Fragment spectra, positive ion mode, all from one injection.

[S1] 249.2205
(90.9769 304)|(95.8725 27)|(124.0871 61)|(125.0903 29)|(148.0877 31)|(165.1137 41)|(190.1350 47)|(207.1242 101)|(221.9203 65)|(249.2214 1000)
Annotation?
No confident formula. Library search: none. Retention time: 10.2 min.

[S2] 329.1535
(265.1369 178) (C14H21N2OS+ (loss of CH2O2 + H2O))|(283.1475 1000) (C14H23N2O2S+ (loss of CH2O2))|(329.1535 625) (C15H25N2O4S+ precursor)
Which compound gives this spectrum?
Best ion formula, uncertain: C15H25N2O4S+. A better scan would help confirm this. Retention time: 3.0 min.

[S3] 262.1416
(74.0604 111) (C3H8NO+)|(94.9348 36)|(96.1280 42)|(107.0503 38)|(109.1011 67) (C8H13+)|(118.0861 50) (C5H12NO2+)|(214.2178 42)|(262.1416 1000) (C13H21NNaO3+ precursor)
What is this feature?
Best ion formula, uncertain: C13H21NNaO3+. Retention time: 3.9 min.

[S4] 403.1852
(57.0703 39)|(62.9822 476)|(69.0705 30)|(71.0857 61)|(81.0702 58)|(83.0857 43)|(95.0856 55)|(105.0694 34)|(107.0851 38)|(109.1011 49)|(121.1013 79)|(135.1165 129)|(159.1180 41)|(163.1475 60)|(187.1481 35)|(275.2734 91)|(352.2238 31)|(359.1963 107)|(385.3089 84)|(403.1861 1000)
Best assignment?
Neutral losses: CO2 to 359.1963. Fragments with one fitting formula: 135.1165 C10H15+, 121.1013 C9H13+, 109.1011 C8H13+, 107.0851 C8H11+, 105.0694 C8H9+, 95.0856 C7H11+, 83.0857 C6H11+, 81.0702 C6H9+, 71.0857 C5H11+, 57.0703 C4H9+. No confident formula. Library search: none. Retention time: 6.5 min.

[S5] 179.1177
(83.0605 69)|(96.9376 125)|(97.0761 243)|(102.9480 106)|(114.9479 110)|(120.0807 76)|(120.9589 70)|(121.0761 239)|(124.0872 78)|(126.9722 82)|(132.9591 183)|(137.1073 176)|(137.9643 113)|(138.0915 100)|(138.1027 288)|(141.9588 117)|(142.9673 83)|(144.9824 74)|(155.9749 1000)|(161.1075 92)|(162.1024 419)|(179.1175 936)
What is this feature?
Best ion formula, uncertain: C10H15N2O+. This spectrum alone may not be enough to confirm it. Retention time: 10.2 min.

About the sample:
Organism: Homo sapiens
MS platform: Q Exactive
Material: skin swab
Method: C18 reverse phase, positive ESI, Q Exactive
Time: day 16
Extract: ethanol-water (1:1)
Clinical group: Staphylococcus aureus device infection
Treatment: bacteriophage therapy with antibiotics
Data set: Bacteriophage
